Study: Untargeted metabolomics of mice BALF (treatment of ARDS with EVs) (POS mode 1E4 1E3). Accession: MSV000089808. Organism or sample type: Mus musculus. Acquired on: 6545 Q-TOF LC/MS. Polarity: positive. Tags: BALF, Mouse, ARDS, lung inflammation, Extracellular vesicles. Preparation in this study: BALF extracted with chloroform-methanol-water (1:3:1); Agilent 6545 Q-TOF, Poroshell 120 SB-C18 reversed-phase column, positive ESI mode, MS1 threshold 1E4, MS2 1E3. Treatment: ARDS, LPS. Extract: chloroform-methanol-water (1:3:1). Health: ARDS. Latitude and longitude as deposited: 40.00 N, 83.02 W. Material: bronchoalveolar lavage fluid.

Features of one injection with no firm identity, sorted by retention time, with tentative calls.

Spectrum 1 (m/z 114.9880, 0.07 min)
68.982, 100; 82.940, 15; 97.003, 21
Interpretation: Likely inorganic or metal-containing ion.

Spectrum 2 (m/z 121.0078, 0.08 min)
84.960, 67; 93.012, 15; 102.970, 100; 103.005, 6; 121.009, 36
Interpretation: Likely inorganic or metal-containing ion.

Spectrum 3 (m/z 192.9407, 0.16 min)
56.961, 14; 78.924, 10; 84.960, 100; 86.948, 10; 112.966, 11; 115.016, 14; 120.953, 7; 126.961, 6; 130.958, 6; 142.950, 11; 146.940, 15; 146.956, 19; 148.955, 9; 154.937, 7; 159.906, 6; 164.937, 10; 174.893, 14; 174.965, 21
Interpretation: Likely inorganic or metal-containing ion.

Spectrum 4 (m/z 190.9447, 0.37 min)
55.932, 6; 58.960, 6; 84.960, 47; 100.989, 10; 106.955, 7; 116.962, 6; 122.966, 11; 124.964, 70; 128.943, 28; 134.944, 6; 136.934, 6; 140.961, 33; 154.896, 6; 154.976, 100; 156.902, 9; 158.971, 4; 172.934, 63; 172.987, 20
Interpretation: Likely inorganic or metal-containing ion.

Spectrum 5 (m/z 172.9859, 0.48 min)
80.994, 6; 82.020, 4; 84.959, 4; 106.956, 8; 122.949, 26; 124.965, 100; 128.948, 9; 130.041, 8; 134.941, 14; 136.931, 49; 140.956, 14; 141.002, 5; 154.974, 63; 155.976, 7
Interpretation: Likely inorganic or metal-containing ion.

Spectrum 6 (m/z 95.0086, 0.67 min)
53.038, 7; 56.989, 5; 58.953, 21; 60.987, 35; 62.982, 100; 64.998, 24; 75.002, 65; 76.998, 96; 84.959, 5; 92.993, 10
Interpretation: Losses from the precursor: H2O to 76.998, HF to 75.002, CH2O to 64.998, CH4O to 62.982.

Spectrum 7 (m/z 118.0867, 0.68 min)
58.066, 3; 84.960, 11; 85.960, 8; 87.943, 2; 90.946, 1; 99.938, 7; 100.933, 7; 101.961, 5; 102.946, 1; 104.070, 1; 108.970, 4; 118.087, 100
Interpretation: Ion formula probably C5H12NO2+.

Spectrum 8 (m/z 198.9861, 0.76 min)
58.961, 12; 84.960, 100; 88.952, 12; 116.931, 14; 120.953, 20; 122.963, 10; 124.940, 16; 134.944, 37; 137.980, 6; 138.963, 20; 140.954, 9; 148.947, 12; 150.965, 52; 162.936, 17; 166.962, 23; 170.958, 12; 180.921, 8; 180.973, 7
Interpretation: Likely inorganic or metal-containing ion.

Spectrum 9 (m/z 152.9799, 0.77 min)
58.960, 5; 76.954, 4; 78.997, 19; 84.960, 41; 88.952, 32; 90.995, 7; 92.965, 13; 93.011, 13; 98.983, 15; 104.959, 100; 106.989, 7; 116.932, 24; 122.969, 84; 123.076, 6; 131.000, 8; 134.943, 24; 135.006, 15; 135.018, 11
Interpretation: Likely inorganic or metal-containing ion.

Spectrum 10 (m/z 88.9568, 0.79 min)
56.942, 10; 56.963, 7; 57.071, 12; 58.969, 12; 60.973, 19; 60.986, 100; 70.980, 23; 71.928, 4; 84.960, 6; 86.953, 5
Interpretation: Likely inorganic or metal-containing ion.

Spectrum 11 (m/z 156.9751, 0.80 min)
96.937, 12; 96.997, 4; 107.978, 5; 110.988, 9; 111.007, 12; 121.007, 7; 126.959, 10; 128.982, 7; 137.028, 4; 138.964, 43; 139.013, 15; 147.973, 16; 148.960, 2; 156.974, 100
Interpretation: Likely inorganic or metal-containing ion.

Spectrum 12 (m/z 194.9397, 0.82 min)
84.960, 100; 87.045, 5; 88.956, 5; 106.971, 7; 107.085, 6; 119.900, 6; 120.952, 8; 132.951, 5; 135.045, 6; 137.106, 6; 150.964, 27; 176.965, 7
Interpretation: Likely inorganic or metal-containing ion.

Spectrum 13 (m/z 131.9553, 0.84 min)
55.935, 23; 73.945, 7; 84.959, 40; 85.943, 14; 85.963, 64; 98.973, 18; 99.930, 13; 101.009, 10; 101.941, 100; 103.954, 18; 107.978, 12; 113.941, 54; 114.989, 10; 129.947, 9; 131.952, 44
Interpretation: Likely inorganic or metal-containing ion.

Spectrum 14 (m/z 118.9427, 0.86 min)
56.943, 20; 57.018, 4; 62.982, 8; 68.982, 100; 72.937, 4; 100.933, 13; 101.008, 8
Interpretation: Likely inorganic or metal-containing ion.

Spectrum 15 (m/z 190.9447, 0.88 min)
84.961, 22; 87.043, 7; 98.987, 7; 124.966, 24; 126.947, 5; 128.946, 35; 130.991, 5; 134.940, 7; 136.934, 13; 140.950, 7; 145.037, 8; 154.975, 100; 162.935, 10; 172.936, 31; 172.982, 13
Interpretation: Likely inorganic or metal-containing ion.
